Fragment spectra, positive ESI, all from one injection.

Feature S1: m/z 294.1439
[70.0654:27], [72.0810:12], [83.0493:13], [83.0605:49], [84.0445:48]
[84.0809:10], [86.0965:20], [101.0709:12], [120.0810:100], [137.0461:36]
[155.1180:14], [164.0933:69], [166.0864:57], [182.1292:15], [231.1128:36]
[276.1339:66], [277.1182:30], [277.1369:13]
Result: [M+H]+ of C14H19N3O4; a weak lead is Gln-Phe, NC(=O)CCC(N)C(=O)NC(Cc1ccccc1)C(=O)O or something close to it. Confidence 0.69. RT 60 s.
Peak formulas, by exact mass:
- 70.0654 C4H8N+
- 72.0810 C4H10N+
- 83.0493 C5H7O+
- 83.0605 C4H7N2+
- 84.0445 C4H6NO+
- 84.0809 C5H10N+
- 86.0965 C5H12N+
- 101.0709 C4H9N2O+
- 120.0810 C8H10N+
- 155.1180 C8H15N2O+
- 166.0864 C9H12NO2+
- 182.1292 C9H16N3O+
- 231.1128 C13H15N2O2+ (loss of CH5NO2)
- 276.1339 C14H18N3O3+ (loss of H2O)
- 277.1182 C14H17N2O4+ (loss of NH3)
Candidates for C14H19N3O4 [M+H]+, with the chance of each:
- Gln-Phe, NC(=O)CCC(N)C(=O)NC(Cc1ccccc1)C(=O)O, p=0.69
- none of these, p=0.31

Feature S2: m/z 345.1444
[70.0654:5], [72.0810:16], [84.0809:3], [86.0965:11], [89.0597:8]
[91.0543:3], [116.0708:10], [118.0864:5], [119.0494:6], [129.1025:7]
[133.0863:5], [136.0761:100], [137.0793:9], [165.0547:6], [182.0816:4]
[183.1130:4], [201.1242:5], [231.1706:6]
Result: [M+H]+ of C18H20N2O5; a weak lead is Tyr-Tyr, NC(Cc1ccc(O)cc1)C(=O)NC(Cc1ccc(O)cc1)C(=O)O or something close to it. Confidence 0.68. RT 69 s.
Peak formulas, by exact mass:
- 70.0654 C4H8N+
- 72.0810 C4H10N+
- 86.0965 C5H12N+
- 116.0708 C5H10NO2+
- 118.0864 C5H12NO2+
- 119.0494 C8H7O+
- 129.1025 C6H13N2O+
- 136.0761 C8H10NO+
- 165.0547 C9H9O3+
- 182.0816 C9H12NO3+
Candidates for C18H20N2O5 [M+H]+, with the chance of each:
- Tyr-Tyr, NC(Cc1ccc(O)cc1)C(=O)NC(Cc1ccc(O)cc1)C(=O)O, p=0.68
- none of these, p=0.32

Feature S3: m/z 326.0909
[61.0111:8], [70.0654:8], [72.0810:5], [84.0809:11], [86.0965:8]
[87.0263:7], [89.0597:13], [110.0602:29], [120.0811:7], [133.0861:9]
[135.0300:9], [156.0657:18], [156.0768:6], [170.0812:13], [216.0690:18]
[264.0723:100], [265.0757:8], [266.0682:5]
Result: Small ions: 170.0812 C8H12NO3+, 156.0768 C6H10N3O2+, 156.0657 C7H10NO3+, 135.0300 C5H3N4O+, 133.0861 C6H13O3+, 120.0811 C8H10N+, 110.0602 C6H8NO+, 89.0597 C4H9O2+, 86.0965 C5H12N+, 84.0809 C5H10N+, 72.0810 C4H10N+, 70.0654 C4H8N+. Candidate ion formulas, none certain: C11H20NO8S+, score 0.10. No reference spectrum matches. RT 74 s.

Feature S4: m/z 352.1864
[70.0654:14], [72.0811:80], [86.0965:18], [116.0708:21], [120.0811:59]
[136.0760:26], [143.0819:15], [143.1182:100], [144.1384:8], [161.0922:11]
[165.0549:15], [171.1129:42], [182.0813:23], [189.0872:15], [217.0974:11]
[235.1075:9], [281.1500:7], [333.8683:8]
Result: [M+H]+ of C17H25N3O5; a weak lead is Ala-Val-Tyr, CC(N)C(=O)NC(C(=O)NC(Cc1ccc(O)cc1)C(=O)O)C(C)C or something close to it. Class: Polypeptides. Confidence 0.50. RT 79 s.
Peak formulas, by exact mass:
- 70.0654 C4H8N+
- 72.0811 C4H10N+
- 86.0965 C5H12N+
- 116.0708 C5H10NO2+
- 120.0811 C8H10N+
- 136.0760 C8H10NO+
- 143.0819 C6H11N2O2+
- 143.1182 C7H15N2O+
- 144.1384 C8H18NO+
- 161.0922 C6H13N2O3+
- 165.0549 C9H9O3+
- 171.1129 C8H15N2O2+
- 182.0813 C9H12NO3+
- 189.0872 C7H13N2O4+
- 217.0974 C12H13N2O2+
- 235.1075 C12H15N2O3+
- 281.1500 C14H21N2O4+ (loss of C3H5NO)
Candidates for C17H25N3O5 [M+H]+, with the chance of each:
- Ala-Val-Tyr, CC(N)C(=O)NC(C(=O)NC(Cc1ccc(O)cc1)C(=O)O)C(C)C, p=0.50
- Val-Ala-Tyr, CC(NC(=O)C(N)C(C)C)C(=O)NC(Cc1ccc(O)cc1)C(=O)O, p=0.10
- Gly-Leu-Tyr, CC(C)CC(NC(=O)CN)C(=O)NC(Cc1ccc(O)cc1)C(=O)O, p=0.08
- none of these, p=0.32

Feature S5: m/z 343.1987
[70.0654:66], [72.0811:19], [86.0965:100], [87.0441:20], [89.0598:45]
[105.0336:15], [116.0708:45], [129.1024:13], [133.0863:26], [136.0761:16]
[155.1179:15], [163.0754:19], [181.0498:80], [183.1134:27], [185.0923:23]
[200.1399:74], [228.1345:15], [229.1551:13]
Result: C15H27N4O5+; most likely C15H26N4O5 as [M+H]+. No structure assigned. Confidence 0.83. RT 80 s.
Peak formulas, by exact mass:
- 70.0654 C4H8N+
- 72.0811 C4H10N+
- 86.0965 C5H12N+
- 87.0441 C4H7O2+
- 89.0598 C4H9O2+
- 105.0336 C7H5O+
- 116.0708 C5H10NO2+
- 129.1024 C6H13N2O+
- 133.0863 C6H13O3+
- 136.0761 C8H10NO+
- 155.1179 C8H15N2O+
- 163.0754 C10H11O2+
- 181.0498 C9H9O4+
- 183.1134 C9H15N2O2+
- 185.0923 C8H13N2O3+
- 200.1399 C9H18N3O2+
- 228.1345 C10H18N3O3+
- 229.1551 C11H21N2O3+

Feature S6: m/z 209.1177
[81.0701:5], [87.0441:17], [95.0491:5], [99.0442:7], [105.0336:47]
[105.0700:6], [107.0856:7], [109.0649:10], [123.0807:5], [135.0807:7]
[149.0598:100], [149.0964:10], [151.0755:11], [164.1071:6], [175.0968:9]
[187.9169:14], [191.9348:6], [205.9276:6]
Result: Ion formula probably C12H17O3+. Confidence 0.63. RT 90 s.
Peak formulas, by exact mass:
- 81.0701 C6H9+
- 87.0441 C4H7O2+
- 95.0491 C6H7O+
- 99.0442 C5H7O2+
- 105.0336 C7H5O+
- 105.0700 C8H9+
- 107.0856 C8H11+
- 109.0649 C7H9O+
- 123.0807 C8H11O+ (loss of C4H6O2)
- 135.0807 C9H11O+ (loss of C3H6O2)
- 149.0598 C9H9O2+ (loss of C3H8O)
- 149.0964 C10H13O+ (loss of C2H4O2)
- 151.0755 C9H11O2+ (loss of C3H6O)

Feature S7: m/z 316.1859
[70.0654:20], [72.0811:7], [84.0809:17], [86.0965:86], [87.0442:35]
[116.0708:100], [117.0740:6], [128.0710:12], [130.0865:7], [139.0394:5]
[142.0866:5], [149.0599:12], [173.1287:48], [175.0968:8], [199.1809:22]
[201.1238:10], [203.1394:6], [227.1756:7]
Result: [M+H]+ of C14H25N3O5; a weak lead is Ser-Leu-Pro, CC(C)CC(NC(=O)C(N)CO)C(=O)N1CCCC1C(=O)O or something close to it. Confidence 0.52. RT 98 s.
Peak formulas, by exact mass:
- 70.0654 C4H8N+
- 72.0811 C4H10N+
- 84.0809 C5H10N+
- 86.0965 C5H12N+
- 87.0442 C4H7O2+
- 116.0708 C5H10NO2+
- 128.0710 C6H10NO2+
- 130.0865 C6H12NO2+
- 139.0394 C7H7O3+
- 142.0866 C7H12NO2+
- 149.0599 C9H9O2+
- 173.1287 C8H17N2O2+
- 175.0968 C8H15O4+
- 199.1809 C11H23N2O+
- 201.1238 C9H17N2O3+
- 203.1394 C9H19N2O3+
- 227.1756 C12H23N2O2+ (loss of C2H3NO3)
Candidates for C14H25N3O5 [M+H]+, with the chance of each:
- Ser-Ile-Pro, CCC(C)C(NC(=O)C(N)CO)C(=O)N1CCCC1C(=O)O, p=0.17
- Ser-Leu-Pro, CC(C)CC(NC(=O)C(N)CO)C(=O)N1CCCC1C(=O)O, p=0.05
- Ile-Ser-Pro, CCC(C)C(N)C(=O)NC(CO)C(=O)N1CCCC1C(=O)O, p=0.05
- none of these, p=0.73

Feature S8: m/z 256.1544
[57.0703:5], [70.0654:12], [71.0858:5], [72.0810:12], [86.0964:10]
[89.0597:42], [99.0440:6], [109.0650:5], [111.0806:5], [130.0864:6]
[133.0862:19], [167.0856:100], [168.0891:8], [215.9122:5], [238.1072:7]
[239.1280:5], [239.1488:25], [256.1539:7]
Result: The ion is C13H22NO4+. A better scan would help confirm this. Confidence 0.95. RT 98 s.
Peak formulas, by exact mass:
- 57.0703 C4H9+
- 70.0654 C4H8N+
- 71.0858 C5H11+
- 72.0810 C4H10N+
- 86.0964 C5H12N+
- 89.0597 C4H9O2+
- 99.0440 C5H7O2+
- 109.0650 C7H9O+
- 111.0806 C7H11O+
- 130.0864 C6H12NO2+
- 133.0862 C6H13O3+
- 167.0856 C13H11+ (loss of H11NO4)
- 239.1280 C13H19O4+ (loss of NH3)
- 256.1539 C13H22NO4+ (precursor)

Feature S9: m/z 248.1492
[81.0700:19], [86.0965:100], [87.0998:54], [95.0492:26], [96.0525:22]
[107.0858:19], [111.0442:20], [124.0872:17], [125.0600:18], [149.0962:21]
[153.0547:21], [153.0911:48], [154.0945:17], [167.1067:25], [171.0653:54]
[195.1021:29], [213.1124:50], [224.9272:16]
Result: Ion formula probably C11H22NO5+. Confidence 0.63. RT 123 s.
Peak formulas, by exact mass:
- 81.0700 C6H9+
- 95.0492 C6H7O+
- 107.0858 C8H11+
- 111.0442 C6H7O2+
- 125.0600 C7H9O2+
- 149.0962 C10H13O+ (loss of CH9NO4)
- 153.0547 C8H9O3+ (loss of C3H13NO2)
- 153.0911 C9H13O2+ (loss of C2H9NO3)
- 167.1067 C10H15O2+ (loss of CH7NO3)
- 171.0653 C8H11O4+ (loss of C3H11NO)
- 195.1021 C11H15O3+ (loss of 2 H2O + NH3)
- 213.1124 C11H17O4+ (loss of H2O + NH3)

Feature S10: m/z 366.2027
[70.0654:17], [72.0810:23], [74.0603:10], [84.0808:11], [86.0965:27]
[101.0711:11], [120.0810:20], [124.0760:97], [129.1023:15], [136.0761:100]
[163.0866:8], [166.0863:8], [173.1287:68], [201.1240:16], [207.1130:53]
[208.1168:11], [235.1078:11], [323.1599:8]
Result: [M+H]+ of C18H27N3O5; a weak lead is Thr-Val-Phe, CC(C)C(NC(=O)C(N)C(C)O)C(=O)NC(Cc1ccccc1)C(=O)O or something close to it. Class: Polypeptides. Confidence 0.55. RT 147 s.
Peak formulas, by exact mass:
- 70.0654 C4H8N+
- 72.0810 C4H10N+
- 74.0603 C3H8NO+
- 84.0808 C5H10N+
- 86.0965 C5H12N+
- 101.0711 C4H9N2O+
- 120.0810 C8H10N+
- 124.0760 C7H10NO+
- 129.1023 C6H13N2O+
- 136.0761 C8H10NO+
- 163.0866 C9H11N2O+
- 166.0863 C9H12NO2+
- 173.1287 C8H17N2O2+
- 201.1240 C9H17N2O3+
- 207.1130 C11H15N2O2+
- 235.1078 C12H15N2O3+
- 323.1599 C16H23N2O5+ (loss of C2H5N)
Candidates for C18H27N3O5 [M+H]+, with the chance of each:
- Thr-Val-Phe, CC(C)C(NC(=O)C(N)C(C)O)C(=O)NC(Cc1ccccc1)C(=O)O, p=0.55
- Val-Thr-Phe, CC(C)C(N)C(=O)NC(C(=O)NC(Cc1ccccc1)C(=O)O)C(C)O, p=0.03
- none of these, p=0.42

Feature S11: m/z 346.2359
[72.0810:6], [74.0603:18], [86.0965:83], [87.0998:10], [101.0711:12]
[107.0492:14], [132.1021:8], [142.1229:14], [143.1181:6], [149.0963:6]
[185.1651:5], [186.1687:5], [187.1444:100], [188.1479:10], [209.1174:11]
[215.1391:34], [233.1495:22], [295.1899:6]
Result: Small ions: 149.0963 C10H13O+, 143.1181 C7H15N2O+, 142.1229 C8H16NO+, 132.1021 C6H14NO2+, 107.0492 C7H7O+, 101.0711 C4H9N2O+, 86.0965 C5H12N+, 74.0603 C3H8NO+, 72.0810 C4H10N+. Possible markers: 86.0965 (leucine or isoleucine immonium). No confident formula. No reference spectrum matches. RT 156 s.

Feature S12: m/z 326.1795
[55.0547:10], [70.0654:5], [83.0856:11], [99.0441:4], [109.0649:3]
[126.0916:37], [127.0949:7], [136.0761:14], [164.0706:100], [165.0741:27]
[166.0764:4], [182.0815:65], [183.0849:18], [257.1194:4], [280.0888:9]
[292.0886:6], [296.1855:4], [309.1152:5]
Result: Small ions: 136.0761 C8H10NO+, 126.0916 C7H12NO+, 83.0856 C6H11+, 70.0654 C4H8N+, 55.0547 C4H7+. No confident formula. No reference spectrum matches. RT 162 s.

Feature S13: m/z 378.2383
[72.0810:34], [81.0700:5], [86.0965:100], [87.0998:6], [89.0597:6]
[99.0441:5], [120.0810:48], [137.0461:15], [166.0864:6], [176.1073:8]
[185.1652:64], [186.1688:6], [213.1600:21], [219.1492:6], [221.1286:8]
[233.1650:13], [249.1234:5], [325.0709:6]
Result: [M+H]+ of C20H31N3O4; a weak lead is Val-Ile-Phe, CCC(C)C(NC(=O)C(N)C(C)C)C(=O)NC(Cc1ccccc1)C(=O)O or something close to it. Confidence 0.52. RT 171 s.
Peak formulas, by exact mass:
- 72.0810 C4H10N+
- 81.0700 C6H9+
- 86.0965 C5H12N+
- 99.0441 C5H7O2+
- 120.0810 C8H10N+
- 166.0864 C9H12NO2+
- 176.1073 C11H14NO+
- 185.1652 C10H21N2O+
- 213.1600 C11H21N2O2+
- 219.1492 C13H19N2O+
- 221.1286 C12H17N2O2+
- 233.1650 C14H21N2O+
- 249.1234 C13H17N2O3+
Candidates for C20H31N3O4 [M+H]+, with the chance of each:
- Val-Leu-Phe, CC(C)CC(NC(=O)C(N)C(C)C)C(=O)NC(Cc1ccccc1)C(=O)O, p=0.19
- Val-Ile-Phe, CCC(C)C(NC(=O)C(N)C(C)C)C(=O)NC(Cc1ccccc1)C(=O)O, p=0.08
- none of these, p=0.73

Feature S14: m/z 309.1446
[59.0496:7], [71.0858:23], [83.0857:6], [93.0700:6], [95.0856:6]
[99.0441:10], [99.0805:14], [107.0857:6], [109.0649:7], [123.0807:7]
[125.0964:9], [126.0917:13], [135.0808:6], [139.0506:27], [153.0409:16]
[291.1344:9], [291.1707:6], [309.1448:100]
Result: Ion formula probably C15H21N2O5+. This spectrum alone may not be enough to confirm it. Confidence 0.77. RT 177 s.
Peak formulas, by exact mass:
- 59.0496 C3H7O+
- 71.0858 C5H11+
- 83.0857 C6H11+
- 93.0700 C7H9+
- 95.0856 C7H11+
- 99.0441 C5H7O2+
- 99.0805 C6H11O+
- 107.0857 C8H11+
- 109.0649 C7H9O+
- 123.0807 C8H11O+
- 125.0964 C8H13O+
- 126.0917 C7H12NO+
- 135.0808 C9H11O+
- 139.0506 C6H7N2O2+
- 291.1344 C15H19N2O4+ (loss of H2O)
- 309.1448 C15H21N2O5+ (precursor)

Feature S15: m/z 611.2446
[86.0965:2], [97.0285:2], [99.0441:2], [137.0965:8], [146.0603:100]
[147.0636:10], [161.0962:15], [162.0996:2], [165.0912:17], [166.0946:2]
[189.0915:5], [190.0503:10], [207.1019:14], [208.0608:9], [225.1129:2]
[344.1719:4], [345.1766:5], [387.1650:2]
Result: C28H39N2O13+; most likely C28H35NO13 as [M+NH4]+. No structure assigned. Confidence 0.84. RT 183 s.
Peak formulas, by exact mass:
- 137.0965 C9H13O+
- 146.0603 C9H8NO+
- 161.0962 C11H13O+
- 165.0912 C10H13O2+
- 189.0915 C12H13O2+
- 190.0503 C10H8NO3+
- 207.1019 C12H15O3+
- 208.0608 C10H10NO4+
- 344.1719 C16H26NO7+
- 345.1766 C13H29O10+
Candidates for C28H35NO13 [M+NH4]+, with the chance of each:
- CC(=CC=CCC(C)C(O)CC(=O)O)C(=O)OCC1OC(OC2(C(=O)O)CC(=O)Nc3ccccc32)C(O)C(O)C1O, p=0.41
- none of these, p=0.59

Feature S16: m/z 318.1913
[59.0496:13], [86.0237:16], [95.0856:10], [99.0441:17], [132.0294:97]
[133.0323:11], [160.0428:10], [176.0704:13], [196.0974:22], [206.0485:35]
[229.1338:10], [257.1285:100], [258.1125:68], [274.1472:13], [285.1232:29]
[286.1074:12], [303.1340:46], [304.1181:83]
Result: The ion is C15H28NO6+. A better scan would help confirm this. Much of the strong signal is not assigned to this ion. RT 183 s.

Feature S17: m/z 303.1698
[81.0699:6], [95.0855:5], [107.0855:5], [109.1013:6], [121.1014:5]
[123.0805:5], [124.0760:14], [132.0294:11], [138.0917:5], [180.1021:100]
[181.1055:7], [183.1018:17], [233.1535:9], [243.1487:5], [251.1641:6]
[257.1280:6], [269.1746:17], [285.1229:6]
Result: Ion formula probably C17H23N2O3+. Confidence 0.73. RT 203 s.
Peak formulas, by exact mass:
- 81.0699 C6H9+
- 95.0855 C7H11+
- 107.0855 C8H11+
- 109.1013 C8H13+
- 121.1014 C9H13+
- 123.0805 C8H11O+
- 124.0760 C7H10NO+
- 138.0917 C8H12NO+
- 180.1021 C10H14NO2+
- 183.1018 C10H15O3+
- 233.1535 C15H21O2+ (loss of C2H2N2O)
- 243.1487 C15H19N2O+ (loss of C2H4O2)
- 257.1280 C15H17N2O2+ (loss of C2H6O)

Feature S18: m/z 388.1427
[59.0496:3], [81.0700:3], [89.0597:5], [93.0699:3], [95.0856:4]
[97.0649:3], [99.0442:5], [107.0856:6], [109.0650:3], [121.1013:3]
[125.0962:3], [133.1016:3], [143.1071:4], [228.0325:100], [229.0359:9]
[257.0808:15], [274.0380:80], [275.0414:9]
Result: Small ions: 107.0856 C8H11+, 99.0442 C5H7O2+, 89.0597 C4H9O2+. Candidate ion formulas, none certain: C17H26NO7S+, score 0.39. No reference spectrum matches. RT 206 s.

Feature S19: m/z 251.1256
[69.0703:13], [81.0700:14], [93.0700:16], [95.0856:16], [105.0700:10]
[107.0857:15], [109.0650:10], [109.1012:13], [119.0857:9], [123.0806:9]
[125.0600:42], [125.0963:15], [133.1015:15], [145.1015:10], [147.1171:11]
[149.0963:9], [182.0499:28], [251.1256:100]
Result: C12H20NaO4+; most likely C12H20O4 as [M+Na]+. No structure assigned. This ion alone may not settle the call. Confidence 0.84. RT 226 s.
Peak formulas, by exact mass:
- 69.0703 C5H9+
- 81.0700 C6H9+
- 93.0700 C7H9+
- 95.0856 C7H11+
- 105.0700 C8H9+
- 107.0857 C8H11+
- 109.0650 C7H9O+
- 109.1012 C8H13+
- 119.0857 C9H11+
- 123.0806 C8H11O+
- 125.0600 C7H9O2+
- 125.0963 C8H13O+
- 133.1015 C10H13+
- 145.1015 C11H13+
- 147.1171 C11H15+
- 149.0963 C10H13O+
- 251.1256 C12H20NaO4+ (precursor)

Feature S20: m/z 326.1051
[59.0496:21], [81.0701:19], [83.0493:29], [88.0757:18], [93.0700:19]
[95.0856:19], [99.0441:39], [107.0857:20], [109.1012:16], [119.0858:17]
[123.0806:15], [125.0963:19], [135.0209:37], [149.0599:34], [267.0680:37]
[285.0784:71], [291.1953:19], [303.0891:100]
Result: Small ions: 125.0963 C8H13O+, 123.0806 C8H11O+, 119.0858 C9H11+, 109.1012 C8H13+, 107.0857 C8H11+, 99.0441 C5H7O2+, 95.0856 C7H11+, 93.0700 C7H9+, 88.0757 C4H10NO+, 83.0493 C5H7O+, 81.0701 C6H9+, 59.0496 C3H7O+. No confident formula. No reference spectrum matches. RT 237 s.

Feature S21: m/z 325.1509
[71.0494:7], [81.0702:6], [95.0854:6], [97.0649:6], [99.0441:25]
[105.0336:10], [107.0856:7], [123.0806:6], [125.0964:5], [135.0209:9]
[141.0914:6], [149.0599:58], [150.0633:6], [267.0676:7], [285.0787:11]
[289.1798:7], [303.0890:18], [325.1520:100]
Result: Small ions: 141.0914 C8H13O2+, 125.0964 C8H13O+, 123.0806 C8H11O+, 107.0856 C8H11+, 99.0441 C5H7O2+, 97.0649 C6H9O+, 95.0854 C7H11+, 81.0702 C6H9+, 71.0494 C4H7O+. No confident formula. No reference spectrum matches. RT 239 s.

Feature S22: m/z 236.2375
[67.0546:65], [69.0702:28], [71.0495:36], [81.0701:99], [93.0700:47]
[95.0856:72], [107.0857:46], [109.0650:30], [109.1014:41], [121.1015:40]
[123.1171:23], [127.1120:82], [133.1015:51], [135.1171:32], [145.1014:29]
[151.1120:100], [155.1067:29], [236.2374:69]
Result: Ion formula probably C16H30N+. Confidence 0.51. RT 264 s.
Peak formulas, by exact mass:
- 67.0546 C5H7+
- 69.0702 C5H9+
- 81.0701 C6H9+
- 93.0700 C7H9+
- 95.0856 C7H11+
- 107.0857 C8H11+
- 109.1014 C8H13+
- 121.1015 C9H13+
- 123.1171 C9H15+
- 135.1171 C10H15+
- 236.2374 C16H30N+ (precursor)

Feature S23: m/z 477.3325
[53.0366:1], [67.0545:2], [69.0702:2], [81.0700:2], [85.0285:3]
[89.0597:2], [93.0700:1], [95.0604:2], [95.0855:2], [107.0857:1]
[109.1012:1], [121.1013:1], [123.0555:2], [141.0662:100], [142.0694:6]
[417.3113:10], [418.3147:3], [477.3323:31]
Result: Ion formula probably C27H45N2O5+. A better scan would help confirm this. Confidence 0.80. RT 273 s.
Peak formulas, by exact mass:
- 141.0662 C6H9N2O2+
- 417.3113 C25H41N2O3+ (loss of C2H4O2)
- 477.3323 C27H45N2O5+ (precursor)

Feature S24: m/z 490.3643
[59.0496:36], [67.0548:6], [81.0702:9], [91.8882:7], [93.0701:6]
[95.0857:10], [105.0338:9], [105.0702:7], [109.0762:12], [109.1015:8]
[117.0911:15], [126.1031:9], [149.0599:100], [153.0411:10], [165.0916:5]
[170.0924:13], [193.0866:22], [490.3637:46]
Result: Ion formula probably C28H48N3O4+. Confidence 0.59. RT 280 s.
Peak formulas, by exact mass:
- 59.0496 C3H7O+
- 67.0548 C5H7+
- 81.0702 C6H9+
- 93.0701 C7H9+
- 95.0857 C7H11+
- 105.0338 C7H5O+
- 105.0702 C8H9+
- 109.0762 C6H9N2+
- 109.1015 C8H13+
- 117.0911 C6H13O2+
- 126.1031 C6H12N3+
- 149.0599 C9H9O2+
- 165.0916 C10H13O2+
- 170.0924 C7H12N3O2+
- 193.0866 C11H13O3+
- 490.3637 C28H48N3O4+ (precursor)

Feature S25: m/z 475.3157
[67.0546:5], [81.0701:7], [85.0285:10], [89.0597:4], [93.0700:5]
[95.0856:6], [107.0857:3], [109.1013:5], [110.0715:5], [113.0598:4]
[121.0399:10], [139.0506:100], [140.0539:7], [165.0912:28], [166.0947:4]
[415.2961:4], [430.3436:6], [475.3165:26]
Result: Small ions: 165.0912 C10H13O2+, 139.0506 C6H7N2O2+, 110.0715 C5H8N3+, 109.1013 C8H13+, 95.0856 C7H11+, 85.0285 C4H5O2+, 81.0701 C6H9+, 67.0546 C5H7+. Candidate ion formulas, none certain: C27H43N2O5+, score 0.10. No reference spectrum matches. RT 282 s.

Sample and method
Organism or sample type: Homo sapiens
MS platform: Q Exactive
Study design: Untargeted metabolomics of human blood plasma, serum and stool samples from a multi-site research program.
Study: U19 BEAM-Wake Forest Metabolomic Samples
